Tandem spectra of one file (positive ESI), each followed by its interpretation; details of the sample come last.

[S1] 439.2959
183.1505 100 C10H19N2O+
211.1458 96
229.1558 34 C11H21N2O3+
326.2078 19
116.0714 17 C5H10NO2+
212.1501 14
184.1528 12
86.0957 8 C5H12N+
324.2242 8
98.0605 6 C5H8NO+
70.0643 5 C4H8N+
230.1594 4
126.0559 3
255.1739 3
327.2078 2
213.1469 2
Annotation: Likely formula C22H38N4O5 ([M+H]+, ion C22H39N4O5+). This scan alone may not settle the call. RT 2.7 min.
Candidates for C22H38N4O5 [M+H]+, with the chance of each: CCC(C)C(N)C(=O)N1CCCC1C(=O)NC(CC(C)C)C(=O)N1CCCC1C(=O)O (in silico), p=0.06 | CC(C)CC(N)C(=O)N1CCCC1C(=O)NC(CC(C)C)C(=O)N1CCCC1C(=O)O (in silico), p=0.05 | CCC(C)C(NC(=O)C1CCCN1C(=O)C(N)CC(C)C)C(=O)N1CCCC1C(=O)O (in silico), p=0.03 | something else, p=0.86

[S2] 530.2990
229.1559 100
127.0860 40 C6H11N2O+
155.0845 21 C12H11+
230.1594 15
120.0818 13 C8H10N+
284.1401 13
217.1411 12
286.1727 11
245.1312 9
383.2272 9
274.1532 8
384.2377 7
116.0809 6 C4H10N3O+
233.0891 6 C7H13N4O5+
193.0955 5
185.1662 5 C10H21N2O+
223.1449 5 C12H19N2O2+
85.0480 4
247.0524 4
302.1405 4 C17H20NO4+
337.2278 4 C22H29N2O+ (C5H11N3O5 lost)
349.1893 4
417.2119 4 C21H29N4O5+ (C6H11NO lost)
423.2748 4
170.0626 4
371.2175 4
365.2105 4
258.0934 4
Annotation: Tentatively CCC(C)C(NC(=O)C1CCCN1C(=O)CNC(=O)C1CCCN1C(=O)C(N)Cc1ccccc1)C(=O)O or a related isomer (C27H39N5O6, [M+H]+). This scan alone may not settle the call. RT 2.6 min.
Candidates for C27H39N5O6 [M+H]+, with the chance of each: CCC(C)C(NC(=O)C1CCCN1C(=O)CNC(=O)C1CCCN1C(=O)C(N)Cc1ccccc1)C(=O)O, p=0.29 | CC(C)CC(NC(=O)C1CCCN1C(=O)CNC(=O)C1CCCN1C(=O)C(N)Cc1ccccc1)C(=O)O (in silico), p=0.07 | CCC(C)C(NC(=O)C1CCCN1C(=O)C(Cc1ccccc1)NC(=O)C1CCCN1C(=O)CN)C(=O)O, p=0.03 | something else, p=0.61

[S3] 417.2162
155.0821 100 C7H11N2O2+
127.0867 49 C6H11N2O+
120.0798 23 C8H10N+
244.1625 14
70.0640 12 C4H8N+
159.0824 12
217.1339 11 C13H17N2O+
116.0728 10
154.0737 9
197.1644 7 C11H21N2O+
100.0400 7 C4H6NO2+
240.0988 7 C10H14N3O4+ (C11H15NO lost)
86.0915 6
163.0461 6
260.1452 6 C19H18N+ (C2H11N3O5 lost)
307.0188 6
326.0842 6
369.1186 6
233.0942 6 C12H13N2O3+ (C9H16N2O2 lost)
287.0476 6
188.0710 6 C11H10NO2+
274.1326 6 C18H16N3+ (C3H13NO5 lost)
351.1332 6
233.1667 6 C14H21N2O+ (C7H8N2O4 lost)
143.0954 5
172.1104 5 C12H14N+
271.8816 5
381.1800 5
Annotation: Best ion formula, uncertain: C21H29N4O5+. This scan alone may not settle the call. RT 2.5 min.
Candidates for C21H28N4O5 [M+H]+, with the chance of each: NC(Cc1ccccc1)C(=O)N1CCCC1C(=O)NCC(=O)N1CCCC1C(=O)O, p=0.23 | NCC(=O)N1CCCC1C(=O)NC(Cc1ccccc1)C(=O)N1CCCC1C(=O)O (in silico), p=0.05 | something else, p=0.72

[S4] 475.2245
229.1546 100 C11H21N2O3+
171.0782 40 C7H11N2O3+
219.0801 24
230.1597 19
110.0719 15 C5H8N3+
159.1037 7
70.0648 6 C4H8N+
217.1238 6
166.0549 6 C5H12NO3S+
183.1544 6
96.0513 5
233.1339 5
155.0563 5
177.0655 5 C9H9N2O2+
127.0726 5
202.0451 5
263.1454 5
126.0513 5
189.0775 5
86.0974 4 C5H12N+
382.6622 4
256.1205 4
280.2051 4
208.0966 4 C11H14NO3+
330.1598 4
334.1909 4
140.0860 4
247.1523 4
Annotation: Likely formula C20H34N4O7S ([M+H]+, ion C20H35N4O7S+). This scan alone may not settle the call. RT 2.5 min.
Candidates for C20H34N4O7S [M+H]+, with the chance of each: CCC(C)C(NC(=O)C1CCCN1C(=O)C(CCSC)NC(=O)C(N)CC(=O)O)C(=O)O (in silico), p=0.08 | CSCCC(NC(=O)C(N)CC(=O)O)C(=O)N1CCCC1C(=O)NC(CC(C)C)C(=O)O (in silico), p=0.03 | something else, p=0.89

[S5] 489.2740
233.1314 100 C18H17+
261.1253 80
183.1476 61 C10H19N2O+
211.1436 54 C11H19N2O2+
245.1297 41
136.0775 37 C8H10NO+
279.1364 31
263.1397 30 C14H19N2O3+
116.0724 20 C5H10NO2+
217.1324 15 C13H17N2O+
234.1349 14
374.2081 14 C20H28N3O4+ (C5H9NO2 lost)
86.0962 13 C5H12N+
376.1879 12
70.0651 10 C4H8N+
201.1233 10 C9H17N2O3+
212.1489 9
246.1306 8
120.0806 8 C8H10N+
229.1499 6
262.1155 6
280.1458 6 C17H18N3O+
166.0888 6
169.1328 5 C9H17N2O+
210.1638 5
184.1580 4
375.2053 4
167.1523 4
Annotation: Tentatively CC(C)CC(N)C(=O)N1CCCC1C(=O)NC(Cc1ccc(O)cc1)C(=O)N1CCCC1C(=O)O or a related isomer (C25H36N4O6, [M+H]+). Likely class: Polypeptides. RT 2.5 min.
Candidates for C25H36N4O6 [M+H]+, with the chance of each: CC(C)CC(N)C(=O)N1CCCC1C(=O)NC(Cc1ccc(O)cc1)C(=O)N1CCCC1C(=O)O, p=0.34 | CCC(C)C(N)C(=O)N1CCCC1C(=O)NC(Cc1ccc(O)cc1)C(=O)N1CCCC1C(=O)O (in silico), p=0.06 | something else, p=0.60

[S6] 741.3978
512.2806 100
230.1172 60
484.2950 44
741.3979 34 precursor
337.2221 33
155.0844 30 C12H11+
365.2223 29
244.1274 26
245.1310 26
183.1518 24
217.1350 24 C13H17N2O+
594.3149 19
371.2159 19
211.1472 16 C16H19+
399.2005 16
229.1499 16
213.0869 15
302.1479 14
268.1666 14
240.1728 13
513.2904 13
338.2299 11
156.0820 11 C11H10N+
188.1498 10 C7H18N5O+
485.2905 10
284.1360 9
127.0943 9
357.7093 8
Annotation: Tentatively CCC(C)C(NC(=O)C1CCCN1C(=O)CNC(=O)C1CCCN1C(=O)C(N)Cc1ccccc1)C(=O)N1CCCC1C(=O)NC(CC(N)=O)C(=O)O or a related isomer (C36H52N8O9, [M+H]+). RT 2.6 min.
Candidates for C36H52N8O9 [M+H]+, with the chance of each: CCC(C)C(NC(=O)C1CCCN1C(=O)CNC(=O)C1CCCN1C(=O)C(N)Cc1ccccc1)C(=O)N1CCCC1C(=O)NC(CC(N)=O)C(=O)O, p=0.60 | CC(C)CC(NC(=O)C1CCCN1C(=O)CNC(=O)C1CCCN1C(=O)C(N)Cc1ccccc1)C(=O)N1CCCC1C(=O)NC(CC(N)=O)C(=O)O (in silico), p=0.03 | something else, p=0.37

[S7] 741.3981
230.1163 100
484.2920 65
512.2855 62
183.1511 49 C10H19N2O+
337.2231 42
741.3959 42 precursor
155.0815 37 C7H11N2O2+
365.2141 34
594.3332 31
217.1336 31 C13H17N2O+
245.1308 25
211.1437 20
485.2874 19
302.1407 17
229.1634 17 C10H21N4O2+
252.1351 14 C12H18N3O3+
284.1451 14
120.0791 14 C8H10N+
268.1642 14
172.1135 10 C12H14N+
466.2786 10
213.0976 9
371.2212 9
595.3380 9
609.3387 9
240.1745 9 C17H22N+
338.2191 9
360.1893 8
Annotation: Tentatively CCC(C)C(NC(=O)C1CCCN1C(=O)CNC(=O)C1CCCN1C(=O)C(N)Cc1ccccc1)C(=O)N1CCCC1C(=O)NC(CC(N)=O)C(=O)O or a related isomer (C36H52N8O9, [M+H]+). This scan alone may not settle the call. RT 2.6 min.
Candidates for C36H52N8O9 [M+H]+, with the chance of each: CCC(C)C(NC(=O)C1CCCN1C(=O)CNC(=O)C1CCCN1C(=O)C(N)Cc1ccccc1)C(=O)N1CCCC1C(=O)NC(CC(N)=O)C(=O)O, p=0.56 | something else, p=0.44

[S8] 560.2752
245.1153 100
169.0978 25 C8H13N2O2+
141.1026 12 C7H13N2O+
120.0814 9 C8H10N+
246.1176 7
392.1767 7 C14H26N5O8+ (C13H12 lost)
217.1340 6 C13H17N2O+
298.1587 5
360.1954 5
316.1671 5
263.1382 3
227.1071 3
560.2723 3 precursor
170.1037 2
Annotation: [M+H]+ of C27H37N5O8; probably CC(N)C(=O)N1CCCC1C(=O)NC(Cc1ccccc1)C(=O)N1CCCC1C(=O)NC(CCC(=O)O)C(=O)O or a near isomer. RT 2.4 min.
Candidates for C27H37N5O8 [M+H]+, with the chance of each: CC(N)C(=O)N1CCCC1C(=O)NC(Cc1ccccc1)C(=O)N1CCCC1C(=O)NC(CCC(=O)O)C(=O)O, p=0.77 | something else, p=0.23

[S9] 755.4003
229.1564 100
440.2509 68
212.1039 67 C9H14N3O3+
441.2526 15
184.1082 11 C8H14N3O2+
230.1587 9
316.1526 8
309.1496 7
213.1058 6
413.2002 6
343.1991 6
167.0813 5 C8H11N2O2+
423.2245 5
527.2459 5
195.0756 4
354.1643 4
326.1775 4
325.1877 4
510.2148 4
528.2466 3
264.1395 3
553.3393 3
203.0656 3
482.2196 3
86.0955 3
231.1592 3
267.1372 2
442.2536 2
Annotation: Likely formula C33H54N8O12 ([M+H]+, ion C33H55N8O12+). RT 2.6 min.

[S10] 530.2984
229.1569 100
155.0793 26
120.0799 18 C8H10N+
230.1584 13
217.1323 12 C13H17N2O+
383.2290 10
127.0910 10
284.1348 10 C11H18N5O4+
384.2314 9
286.1826 7 C18H24NO2+
415.6898 6
530.3047 6
245.1188 5 C15H17O3+
152.0785 5
316.6916 5
399.2344 5
156.0866 4 C5H10N5O+
183.1418 4
241.0875 4 C15H13O3+
432.7293 4
377.1092 4
136.0344 4
166.0632 4
199.0754 4 C13H11O2+
401.1599 4
450.1652 4
239.1516 4
346.1466 4
Annotation: Best ion formula, uncertain: C27H40N5O6+. This scan alone may not settle the call. RT 2.6 min.
Candidates for C27H39N5O6 [M+H]+, with the chance of each: CCC(C)C(NC(=O)C1CCCN1C(=O)CNC(=O)C1CCCN1C(=O)C(N)Cc1ccccc1)C(=O)O, p=0.23 | CC(C)CC(NC(=O)C1CCCN1C(=O)CNC(=O)C1CCCN1C(=O)C(N)Cc1ccccc1)C(=O)O (in silico), p=0.05 | something else, p=0.72

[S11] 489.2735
233.1304 100
261.1266 94 C19H17O+
211.1463 74
183.1499 69 C10H19N2O+
136.0758 49 C8H10NO+
279.1371 46
234.1306 38
263.1364 25
376.1828 20 C19H26N3O5+ (C6H11NO lost)
116.0729 14
374.2010 12
212.1492 11
70.0598 10
245.1322 9 C19H17+
262.1303 9
377.1942 9
184.1482 8
166.0823 8 C4H12N3O4+
86.0935 7
98.0607 6 C5H8NO+
167.1537 6 C10H19N2+
305.1526 6 C16H21N2O4+ (C9H16N2O2 lost)
489.2796 5
201.1247 4 C9H17N2O3+
227.1040 4
392.2223 4
280.1279 4 C13H18N3O4+
126.0568 4
Annotation: Tentatively CC(C)CC(N)C(=O)N1CCCC1C(=O)NC(Cc1ccc(O)cc1)C(=O)N1CCCC1C(=O)O or a related isomer (C25H36N4O6, [M+H]+). Likely class: Polypeptides. This scan alone may not settle the call. RT 2.5 min.
Candidates for C25H36N4O6 [M+H]+, with the chance of each: CC(C)CC(N)C(=O)N1CCCC1C(=O)NC(Cc1ccc(O)cc1)C(=O)N1CCCC1C(=O)O, p=0.30 | CCC(C)C(N)C(=O)N1CCCC1C(=O)NC(Cc1ccc(O)cc1)C(=O)N1CCCC1C(=O)O (in silico), p=0.05 | something else, p=0.65

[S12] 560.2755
245.1160 100
169.0973 30 C8H13N2O2+
246.1178 11
141.1022 11 C7H13N2O+
316.1654 8 C17H22N3O3+
392.1818 8
120.0827 5
217.1362 5
227.1034 3
263.1422 3
560.2722 3 precursor
247.1144 2
489.2426 2
298.1506 2
70.0635 2
393.1776 2
Annotation: [M+H]+ of C27H37N5O8; probably CC(N)C(=O)N1CCCC1C(=O)NC(Cc1ccccc1)C(=O)N1CCCC1C(=O)NC(CCC(=O)O)C(=O)O or a near isomer. Likely class: Polypeptides. RT 2.4 min.
Candidates for C27H37N5O8 [M+H]+, with the chance of each: CC(N)C(=O)N1CCCC1C(=O)NC(Cc1ccccc1)C(=O)N1CCCC1C(=O)NC(CCC(=O)O)C(=O)O, p=0.78 | something else, p=0.22

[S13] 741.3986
230.1129 100
415.2191 56
512.2818 56
365.2181 56
155.0855 46 C12H11+
217.1302 40 C8H17N4O3+
484.2924 39
741.3957 31 precursor
120.0820 27 C8H10N+
337.2221 26
245.1303 26
513.2803 24
302.1384 21
252.1329 21
240.1743 19 C17H22N+
485.2864 19
497.2700 18
183.1567 17
293.1550 16
211.1362 15
594.3198 14
246.1243 12 C13H16N3O2+
359.2174 12
287.1725 12
417.1953 12
321.1535 11
385.1975 11
399.1868 11
Annotation: Best ion formula, uncertain: C36H53N8O9+. RT 2.7 min.
Candidates for C36H52N8O9 [M+H]+, with the chance of each: CCC(C)C(NC(=O)C1CCCN1C(=O)CNC(=O)C1CCCN1C(=O)C(N)Cc1ccccc1)C(=O)N1CCCC1C(=O)NC(CC(N)=O)C(=O)O, p=0.21 | something else, p=0.79

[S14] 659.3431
344.1820 100
227.1023 53
169.0970 33 C8H13N2O2+
141.1024 22 C7H13N2O+
120.0798 19 C8H10N+
413.2171 14
245.1180 11
247.1233 10 C17H15N2+
316.1663 10
345.1777 10
229.1315 10
70.0633 9 C4H8N+
142.1129 8
374.1687 8
298.1584 8
326.1932 7
491.2539 7
199.1071 7 C9H15N2O3+
439.2817 7
307.1678 6
492.2636 6
569.7144 6
217.1301 6 C8H17N4O3+
97.0723 6
183.1505 6 C10H19N2O+
657.3036 5
155.0801 5
370.1962 5
Annotation: Likely formula C32H46N6O9 ([M+H]+, ion C32H47N6O9+). RT 2.7 min.
Candidates for C32H46N6O9 [M+H]+, with the chance of each: CC(N)C(=O)N1CCCC1C(=O)NC(Cc1ccccc1)C(=O)N1CCCC1C(=O)NC(CCC(=O)O)C(=O)NC(C(=O)O)C(C)C (in silico), p=0.22 | something else, p=0.78

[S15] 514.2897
229.1562 100
187.0740 17
284.1258 17 C12H18N3O5+
159.0793 11 C11H11O+
267.1068 10
70.0636 9 C4H8N+
270.1503 9 C17H20NO2+
355.2060 9 C14H31N2O8+ (C9H9N3 lost)
258.1415 8 C6H20N5O6+
230.1662 8 C14H20N3+
245.1224 7 C9H17N4O4+
241.1172 7 C11H17N2O4+
415.2217 7
72.0795 6 C4H10N+
155.0853 6 C12H11+
214.1330 6 C13H16N3+
183.1373 6 C11H19O2+
379.1667 5
120.0773 5 C3H10N3O2+
440.6947 5
363.6771 5
418.6841 4
302.1407 4
227.1027 4 C10H15N2O4+
78.0503 4
86.1012 4
186.1616 4
212.1065 4 C14H14NO+
Annotation: Likely formula C23H39N5O8 ([M+H]+, ion C23H40N5O8+). This scan alone may not settle the call. RT 2.4 min.

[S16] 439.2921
183.1489 100 C10H19N2O+
229.1571 95
326.2106 78
211.1448 73 C11H19N2O2+
213.1232 22 C10H17N2O3+
230.1588 20
327.2016 18 C15H27N4O4+ (C7H12O lost)
325.2195 15 C16H29N4O3+ (C6H10O2 lost)
376.1812 15
167.1449 13 C11H19O+
127.1014 11
342.1497 11
195.1355 11 C7H19N2O4+
205.1008 11 C16H13+
231.0885 11 C11H11N4O2+
70.0637 10 C4H8N+
212.1547 10
307.1120 10
201.1220 9 C9H17N2O3+
120.0715 9
98.0608 8 C5H8NO+
117.0745 8
346.1227 8
268.0693 8
168.0155 8
178.1103 8
300.1371 8
116.0732 8
Annotation: Best ion formula, uncertain: C22H39N4O5+. RT 2.4 min.

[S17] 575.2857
217.1327 100 C13H17N2O+
428.2138 95
245.1290 71 C14H17N2O2+
331.1605 49
120.0809 42 C8H10N+
218.1387 25
226.1193 20 C10H16N3O3+
246.1352 17
216.0958 16
234.1091 14 C8H16N3O5+
175.0901 13
429.2219 13
70.0646 13 C4H8N+
183.1528 11
230.1189 10 C14H16NO2+
195.1149 10
558.2450 10
263.1384 10 C14H19N2O3+
323.1736 10
486.2786 10
201.1288 9 C14H17O+
342.1829 9
247.1233 8 C17H15N2+
198.1305 8
488.2878 8 C25H38N5O5+ (C2HNO3 lost)
314.1563 7
115.1104 7
189.1390 7 C12H17N2+
Annotation: Tentatively NC(=O)CCC(NC(=O)C1CCCN1C(=O)C1CCCN1C(=O)C(N)Cc1ccccc1)C(=O)NC(CO)C(=O)O or a related isomer (C27H38N6O8, [M+H]+). This scan alone may not settle the call. RT 2.4 min.
Candidates for C27H38N6O8 [M+H]+, with the chance of each: NC(=O)CCC(NC(=O)C1CCCN1C(=O)C1CCCN1C(=O)C(N)Cc1ccccc1)C(=O)NC(CO)C(=O)O, p=0.55 | something else, p=0.45

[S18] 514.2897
284.1230 100
415.2169 95 C18H31N4O7+ (C5H9NO lost)
229.1559 63
243.1395 54 C16H19O2+
155.0852 50 C12H11+
197.1306 44
169.1316 42
416.2181 33
256.1379 32
369.2121 32 C17H29N4O5+ (C6H11NO3 lost)
187.0731 28
254.1521 26
383.1918 26 C17H27N4O6+ (C6H13NO2 lost)
141.0685 25 C11H9+
156.0819 21 C11H10N+
397.2087 19 C18H29N4O6+ (C5H11NO2 lost)
318.1625 18
226.1062 18
285.1372 18 C8H21N4O7+
127.0871 16 C6H11N2O+
213.1229 16 C10H17N2O3+
328.1593 16 C13H22N5O5+ (C10H18O3 lost)
86.0975 16 C5H12N+
261.1408 15 C18H17N2+
300.1567 12 C13H22N3O5+
514.2889 11 precursor
189.1302 11
230.1535 11 C15H20NO+
Annotation: Likely formula C23H39N5O8 ([M+H]+, ion C23H40N5O8+). This scan alone may not settle the call. RT 2.3 min.

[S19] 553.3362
326.2083 100
229.1537 63 C11H21N2O3+
327.2102 14
439.1971 14 C18H27N6O7+ (C8H18 lost)
201.1252 13
200.1354 12
344.1767 10
228.1329 10 C10H18N3O3+
405.2040 6 C21H29N2O6+ (C5H16N4O lost)
183.1473 6
195.1069 5 C5H15N4O4+
184.1579 4
211.1449 4 C11H19N2O2+
126.0564 4 C6H8NO2+
265.1863 4 C10H25N4O4+
413.2240 4 C20H33N2O7+ (C6H12N4 lost)
360.1966 4
375.2298 4
215.0813 4
102.0518 4
197.1285 4
244.1751 4
70.0667 3
502.7183 3
141.0987 3
155.1210 3
176.0661 3
209.1498 3
Annotation: Tentatively CCC(C)C(NC(=O)C(N)CC(N)=O)C(=O)N1CCCC1C(=O)N1CCCC1C(=O)NC(CC(C)C)C(=O)O or a related isomer (C26H44N6O7, [M+H]+). Likely class: Polypeptides. This scan alone may not settle the call. RT 2.7 min.
Candidates for C26H44N6O7 [M+H]+, with the chance of each: CCC(C)C(NC(=O)C(N)CC(N)=O)C(=O)N1CCCC1C(=O)N1CCCC1C(=O)NC(CC(C)C)C(=O)O, p=0.30 | CCC(C)C(NC(=O)C1CCCN1C(=O)C1CCCN1C(=O)C(NC(=O)C(N)CC(N)=O)C(C)CC)C(=O)O (in silico), p=0.09 | something else, p=0.61

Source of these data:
Sample origin: Pseudomonas aeruginosa
Instrument: microTOF LC
Preparation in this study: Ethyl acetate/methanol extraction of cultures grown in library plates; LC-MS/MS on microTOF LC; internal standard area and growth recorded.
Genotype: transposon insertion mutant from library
Extract: ethyl acetate/methanol
Strain: PA14
Dataset: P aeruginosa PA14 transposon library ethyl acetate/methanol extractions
Keywords: proteomics
MassIVE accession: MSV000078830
